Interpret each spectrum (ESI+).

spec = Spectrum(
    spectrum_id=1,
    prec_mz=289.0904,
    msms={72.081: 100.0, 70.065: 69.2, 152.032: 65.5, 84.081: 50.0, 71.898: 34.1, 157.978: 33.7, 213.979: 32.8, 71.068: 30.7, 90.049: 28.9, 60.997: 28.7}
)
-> Ion formula probably C11H14N4NaO4+. A better scan would help confirm this. Eluted at 9.4 min. CE 50.
Ranked candidates for C11H14N4O4 [M+Na]+: O=C1CCC(C(=O)NC(Cc2cnc[nH]2)C(=O)O)N1: 0.28; something else: 0.72
Peaks: m/z 152.032 C5H7NNaO3+; m/z 84.081 C5H10N+; m/z 72.081 C4H10N+; m/z 70.065 C4H8N+

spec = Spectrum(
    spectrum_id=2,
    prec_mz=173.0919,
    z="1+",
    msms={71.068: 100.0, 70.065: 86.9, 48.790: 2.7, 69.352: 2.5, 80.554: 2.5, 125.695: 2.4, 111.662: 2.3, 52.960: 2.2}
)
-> C7H13N2O3+; most likely C7H12N2O3 as [M+H]+. No structure assigned. Much of the strong signal is not assigned to this ion. Eluted at 9.4 min. CE 50.

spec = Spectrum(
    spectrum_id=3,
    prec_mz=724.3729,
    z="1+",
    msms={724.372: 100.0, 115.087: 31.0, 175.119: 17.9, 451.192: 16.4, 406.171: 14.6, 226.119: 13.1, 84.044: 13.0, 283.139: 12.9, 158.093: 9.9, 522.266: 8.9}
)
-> Ion formula probably C30H50N11O10+. Eluted at 9.4 min. CE 50.
Ranked candidates for C30H49N11O10 [M+H]+: CC(C)C(NC(=O)CNC(=O)C(CCC(N)=O)NC(=O)C1CCCN1C(=O)CNC(=O)C1CCC(=O)N1)C(=O)NC(CCCNC(=N)N)C(=O)O (in silico): 0.13; something else: 0.87
Peaks: m/z 724.372 precursor; m/z 522.266 C23H36N7O7+; m/z 283.139 C11H23O8+; m/z 226.119 C10H16N3O3+; m/z 175.119 C6H15N4O2+; m/z 115.087 C5H11N2O+; m/z 84.044 C4H6NO+

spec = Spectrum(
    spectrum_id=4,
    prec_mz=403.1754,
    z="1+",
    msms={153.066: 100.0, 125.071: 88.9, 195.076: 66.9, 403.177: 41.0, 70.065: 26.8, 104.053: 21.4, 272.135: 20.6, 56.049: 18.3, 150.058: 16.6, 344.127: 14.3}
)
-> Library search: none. Formula candidates: C15H27N6O5S+, score 0.59; C23H23N4O3+, score 0.40. Top candidate: [M+H]+ of C15H26N6O5S. Under C15H27N6O5S+: assigned ions: 344.127 C14H22N3O5S+, 272.135 C10H18N5O4+, 195.076 C9H11N2O3+, 153.066 C7H9N2O2+, 150.058 C5H12NO2S+, 125.071 C6H9N2O+, 104.053 C4H10NS+, 70.065 C4H8N+, 56.049 C3H6N+. Eluted at 9.3 min. CE 50.

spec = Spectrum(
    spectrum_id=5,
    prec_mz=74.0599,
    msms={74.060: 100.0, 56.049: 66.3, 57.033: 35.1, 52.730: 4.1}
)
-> C3H8NO+; most likely C3H7NO as [M+H]+. No structure assigned. Eluted at 9.3 min. CE 50.
Ranked candidates for C3H7NO [M+H]+: Aminoacetone, CC(=O)CN: 0.22; Propanamide, CCC(N)=O: 0.09; 2-aminoprop-2-en-1-ol, C=C(N)CO: 0.03; something else: 0.66
Peaks: m/z 74.060 precursor; m/z 57.033 C3H5O+; m/z 56.049 C3H6N+

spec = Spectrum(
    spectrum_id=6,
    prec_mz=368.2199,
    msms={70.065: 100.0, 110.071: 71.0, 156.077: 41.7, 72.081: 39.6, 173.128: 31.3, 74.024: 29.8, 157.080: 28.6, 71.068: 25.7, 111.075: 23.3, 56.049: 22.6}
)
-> C17H28N5O4+; most likely C17H27N5O4 as [M+H]+. No structure assigned. What was isolated is the M+2 isotope of that ion. The spectrum may be mixed. Eluted at 9.4 min. CE 50.

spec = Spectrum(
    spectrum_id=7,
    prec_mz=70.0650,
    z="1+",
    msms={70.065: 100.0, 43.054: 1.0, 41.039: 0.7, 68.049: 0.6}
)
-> Ion formula C4H8N+; adduct and structure open. Eluted at 9.4 min. CE 50.
Peaks: m/z 70.065 precursor; m/z 43.054 C3H7+; m/z 41.039 C3H5+

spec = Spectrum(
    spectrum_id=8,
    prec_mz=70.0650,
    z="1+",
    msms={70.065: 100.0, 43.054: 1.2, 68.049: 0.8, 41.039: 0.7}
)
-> Ion formula C4H8N+; adduct and structure open. Eluted at 9.3 min. CE 50.
Peaks: m/z 70.065 precursor; m/z 43.054 C3H7+; m/z 41.039 C3H5+

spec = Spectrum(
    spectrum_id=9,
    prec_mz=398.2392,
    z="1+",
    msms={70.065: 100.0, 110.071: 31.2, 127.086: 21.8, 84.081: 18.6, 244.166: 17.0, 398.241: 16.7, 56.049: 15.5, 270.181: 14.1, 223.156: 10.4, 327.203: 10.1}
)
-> C18H32N5O5+; most likely C18H31N5O5 as [M+H]+. No structure assigned. Class: Polypeptides. Eluted at 9.3 min. CE 50.
Ranked candidates for C18H31N5O5 [M+H]+: NCCCCC(NC(=O)C1CCCN1C(=O)C1CCCN1C(=O)CN)C(=O)O (in silico): 0.13; NCCCCC(NC(=O)C1CCCN1C(=O)CNC(=O)C1CCCN1)C(=O)O (in silico): 0.04; something else: 0.83
Peaks: m/z 398.241 precursor; m/z 327.203 C15H27N4O4+; m/z 270.181 C13H24N3O3+; m/z 244.166 C11H22N3O3+; m/z 223.156 C11H19N4O+; m/z 127.086 C6H11N2O+; m/z 110.071 C5H8N3+; m/z 84.081 C5H10N+; m/z 70.065 C4H8N+; m/z 56.049 C3H6N+

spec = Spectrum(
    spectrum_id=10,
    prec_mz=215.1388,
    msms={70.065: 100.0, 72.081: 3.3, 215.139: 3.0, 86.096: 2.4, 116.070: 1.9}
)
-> [M+H]+ of C10H18N2O3; probably H-Pro-Val-OH, CC(C)C(NC(=O)C1CCCN1)C(=O)O or a near isomer. Class: Carboxylic acids and derivatives. Eluted at 9.3 min. CE 50.
Ranked candidates for C10H18N2O3 [M+H]+: H-Pro-Val-OH, CC(C)C(NC(=O)C1CCCN1)C(=O)O: 0.78; something else: 0.22
Peaks: m/z 215.139 precursor; m/z 70.065 C4H8N+

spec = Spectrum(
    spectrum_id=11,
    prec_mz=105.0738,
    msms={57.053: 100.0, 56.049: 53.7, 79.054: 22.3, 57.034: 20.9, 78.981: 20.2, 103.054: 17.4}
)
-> Ion formula C4H10NO2+; adduct and structure open. What was isolated is the M+1 isotope of that ion. Eluted at 9.3 min. CE 50.

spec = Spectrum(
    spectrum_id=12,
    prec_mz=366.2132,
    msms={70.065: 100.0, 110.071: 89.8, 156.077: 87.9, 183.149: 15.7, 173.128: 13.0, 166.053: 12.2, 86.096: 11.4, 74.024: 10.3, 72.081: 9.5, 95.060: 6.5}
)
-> [M+H]+ of C17H27N5O4; a weak lead is CCC(C)C(NC(=O)C1CCCN1)C(=O)NC(Cc1cnc[nH]1)C(=O)O or something close to it. Eluted at 9.3 min. CE 50.
Ranked candidates for C17H27N5O4 [M+H]+: CCC(C)C(NC(=O)C1CCCN1)C(=O)NC(Cc1cnc[nH]1)C(=O)O: 0.18; CC(C)CC(NC(=O)C1CCCN1)C(=O)NC(Cc1cnc[nH]1)C(=O)O: 0.08; something else: 0.74
Peaks: m/z 183.149 C10H19N2O+; m/z 173.128 C8H17N2O2+; m/z 166.053 C11H6N2+•; m/z 156.077 C6H10N3O2+; m/z 110.071 C5H8N3+; m/z 95.060 C5H7N2+; m/z 86.096 C5H12N+; m/z 74.024 C2H4NO2+; m/z 72.081 C4H10N+; m/z 70.065 C4H8N+

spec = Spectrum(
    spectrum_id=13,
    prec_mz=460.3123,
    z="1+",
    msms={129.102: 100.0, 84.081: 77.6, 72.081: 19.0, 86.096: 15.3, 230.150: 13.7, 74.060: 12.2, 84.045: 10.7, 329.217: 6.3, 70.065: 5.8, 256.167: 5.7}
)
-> C21H42N5O6+; most likely C21H41N5O6 as [M+H]+. No structure assigned. Eluted at 9.3 min. CE 50.
Ranked candidates for C21H41N5O6 [M+H]+: CC(C)CC(NC(=O)C(NC(=O)C(N)CCCCN)C(C)C)C(=O)NC(C(=O)O)C(C)O (in silico): 0.08; CCC(C)C(NC(=O)C(NC(=O)C(N)CCCCN)C(C)C)C(=O)NC(C(=O)O)C(C)O (in silico): 0.03; something else: 0.89
Peaks: m/z 329.217 C15H29N4O4+; m/z 230.150 C10H20N3O3+; m/z 129.102 C6H13N2O+; m/z 86.096 C5H12N+; m/z 84.081 C5H10N+; m/z 84.045 C4H6NO+; m/z 74.060 C3H8NO+; m/z 72.081 C4H10N+; m/z 70.065 C4H8N+

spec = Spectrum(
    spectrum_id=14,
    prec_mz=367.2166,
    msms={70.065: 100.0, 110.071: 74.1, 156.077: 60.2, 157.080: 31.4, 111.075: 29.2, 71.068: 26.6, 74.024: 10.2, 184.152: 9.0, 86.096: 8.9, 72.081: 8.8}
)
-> [M+H]+ of C17H27N5O4; a weak lead is CCC(C)C(NC(=O)C1CCCN1)C(=O)NC(Cc1cnc[nH]1)C(=O)O or something close to it. What was isolated is the M+1 isotope of that ion. Eluted at 9.3 min. CE 50.

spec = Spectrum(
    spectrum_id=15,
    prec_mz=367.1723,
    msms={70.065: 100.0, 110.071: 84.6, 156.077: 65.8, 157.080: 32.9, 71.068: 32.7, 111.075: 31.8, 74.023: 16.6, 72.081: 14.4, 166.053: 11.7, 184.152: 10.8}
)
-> C14H28N3O6S+; most likely C14H27N3O6S as [M+H]+. No structure assigned. Class: Polypeptides. What was isolated is the M+1 isotope of that ion. The spectrum may be mixed. Eluted at 9.4 min. CE 50.

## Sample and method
Organism: Escherichia coli
Mass spectrometer: Thermo Orbitrap Exploris 240
This injection: treatment: untreated growth control; time: 4 h; material: culture supernatant; strain: clinical isolate
Study: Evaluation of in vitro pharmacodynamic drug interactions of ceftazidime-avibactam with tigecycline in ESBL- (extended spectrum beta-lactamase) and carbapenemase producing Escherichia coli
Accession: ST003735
